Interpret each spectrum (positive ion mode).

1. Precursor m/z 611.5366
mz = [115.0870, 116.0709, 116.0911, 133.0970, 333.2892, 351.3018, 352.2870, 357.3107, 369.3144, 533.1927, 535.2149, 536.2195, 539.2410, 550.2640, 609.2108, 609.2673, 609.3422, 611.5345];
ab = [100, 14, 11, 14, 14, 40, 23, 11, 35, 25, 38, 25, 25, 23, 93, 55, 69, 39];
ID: [M+H]+ of C36H70N2O5; probably NAOrn 15:0/16:0, CCCCCCCCCCCCCCC(=O)OC(CCCCCCCC)CCCCCCC(=O)NC(CCCN)C(=O)O or a near isomer. tR 8.6 min.

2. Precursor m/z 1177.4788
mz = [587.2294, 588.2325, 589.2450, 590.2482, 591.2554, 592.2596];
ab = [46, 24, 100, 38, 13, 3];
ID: Ion formula probably C70H65N8O10+. This ion alone may not settle the call. Some main peaks are unassigned, so the spectrum may be mixed. tR 8.7 min.

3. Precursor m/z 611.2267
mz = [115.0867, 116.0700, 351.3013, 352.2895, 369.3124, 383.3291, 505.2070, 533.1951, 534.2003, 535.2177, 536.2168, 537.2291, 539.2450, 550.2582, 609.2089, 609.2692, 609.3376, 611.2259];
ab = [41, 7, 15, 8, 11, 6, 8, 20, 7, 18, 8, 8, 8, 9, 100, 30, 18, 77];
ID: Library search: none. No confident formula. Fragments with one fitting formula: 116.0700 C5H10NO2+, 115.0867 C5H11N2O+. tR 8.7 min.

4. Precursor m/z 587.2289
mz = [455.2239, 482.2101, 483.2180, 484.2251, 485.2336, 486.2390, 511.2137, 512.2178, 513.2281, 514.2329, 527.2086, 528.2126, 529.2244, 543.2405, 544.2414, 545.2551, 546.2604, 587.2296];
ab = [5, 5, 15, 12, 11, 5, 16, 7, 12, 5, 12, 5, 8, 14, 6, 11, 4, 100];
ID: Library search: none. Candidate ion formulas, none certain: C34H35O9+ (score 0.55, explains 83%). The first would be C34H34O9 as [M+H]+. Assuming C34H35O9+: fragment formulas: 543.2405 C33H35O7+, 529.2244 C32H33O7+, 527.2086 C32H31O7+, 513.2281 C32H33O6+, 511.2137 C32H31O6+, 485.2336 C31H33O5+, 483.2180 C31H31O5+, 455.2239 C30H31O4+. Mass differences fit C2H2O3 to 513.2281. tR 8.7 min.

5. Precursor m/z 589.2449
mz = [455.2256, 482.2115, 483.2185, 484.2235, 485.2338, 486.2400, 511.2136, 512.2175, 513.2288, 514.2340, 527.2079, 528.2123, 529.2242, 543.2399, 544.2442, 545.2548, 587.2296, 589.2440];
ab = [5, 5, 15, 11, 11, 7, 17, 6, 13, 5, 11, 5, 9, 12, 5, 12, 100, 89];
assignment = ["", "C34H28NO2+ (CH5N3O3 lost)", "", "C29H30N3O4+ (C6H3NO lost)", "", "", "C33H27N4O2+ (C2H6O3 lost)", "", "C33H29N4O2+ (C2H4O3 lost)", "", "C33H27N4O3+ (C2H6O2 lost)", "", "C33H29N4O3+ (C2H4O2 lost)", "C34H31N4O3+ (CH2O2 lost)", "", "C34H33N4O3+ (CO2 lost)", "", "C35H33N4O5+ precursor"]
ID: Ion formula probably C35H33N4O5+. (p = 0.58). tR 8.7 min.
Candidates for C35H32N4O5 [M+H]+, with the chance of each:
C=Cc1c(C)c2cc3nc(c4c5[nH]c(cc6nc(cc1[nH]2)C(C)=C6CC)c(C)c5C(=O)C4C(=O)OC)C(C=CC(=O)O)=C3C: 47%
something else: 53%

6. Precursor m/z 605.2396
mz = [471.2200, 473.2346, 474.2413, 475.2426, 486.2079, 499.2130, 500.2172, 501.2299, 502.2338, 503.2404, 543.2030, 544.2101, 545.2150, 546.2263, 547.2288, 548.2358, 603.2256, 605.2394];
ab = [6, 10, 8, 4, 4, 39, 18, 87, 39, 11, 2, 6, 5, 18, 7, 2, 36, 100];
assignment = ["", "", "", "", "C33H28NO3+ (C2H5N3O3 lost)", "", "", "", "", "", "", "", "", "", "", "", "", "C35H33N4O6+ precursor"]
ID: Ion formula probably C35H33N4O6+. Class: Tetrapyrroles and derivatives. (p = 0.54). tR 8.8 min.
Candidates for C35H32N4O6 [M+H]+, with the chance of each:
C=Cc1c(C)c2cc3nc(c4c5[nH]c(cc6nc(cc1[nH]2)C(C)=C6CC)c(C)c5C(=O)C4(O)C(=O)OC)C(C=CC(=O)O)=C3C: 42%
something else: 58%

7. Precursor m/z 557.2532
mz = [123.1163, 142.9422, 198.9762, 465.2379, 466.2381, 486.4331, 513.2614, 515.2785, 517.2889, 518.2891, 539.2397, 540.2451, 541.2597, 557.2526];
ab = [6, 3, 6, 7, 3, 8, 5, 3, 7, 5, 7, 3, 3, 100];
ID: Ion formula probably C32H38NaO7+. This scan alone may not settle the call. tR 8.8 min.

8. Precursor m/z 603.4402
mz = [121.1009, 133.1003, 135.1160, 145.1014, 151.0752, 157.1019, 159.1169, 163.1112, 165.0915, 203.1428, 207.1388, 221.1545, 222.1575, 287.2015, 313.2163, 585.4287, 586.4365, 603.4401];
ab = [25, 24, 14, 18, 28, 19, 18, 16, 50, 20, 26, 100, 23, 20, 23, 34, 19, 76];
assignment = ["C9H13+", "C10H13+", "C10H15+", "C11H13+", "C9H11O2+", "C12H13+", "C12H15+", "C11H15O+", "C10H13O2+", "C14H19O+", "C13H19O2+", "C14H21O2+", "", "C19H27O2+", "C21H29O2+", "C40H57O3+ (H2O lost)", "C40H58O3+•", "C40H59O4+ precursor"]
ID: Ion formula probably C40H59O4+. Class: Prenol lipids. (p = 0.89). tR 9.0 min.

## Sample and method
Sample origin: Kyphosus hawaiiensis
Instrument: maXis
Preparation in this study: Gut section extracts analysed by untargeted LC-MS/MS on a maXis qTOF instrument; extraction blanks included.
Material: hindgut
Treatment: Sargassum diet
Setting: farmed
Title: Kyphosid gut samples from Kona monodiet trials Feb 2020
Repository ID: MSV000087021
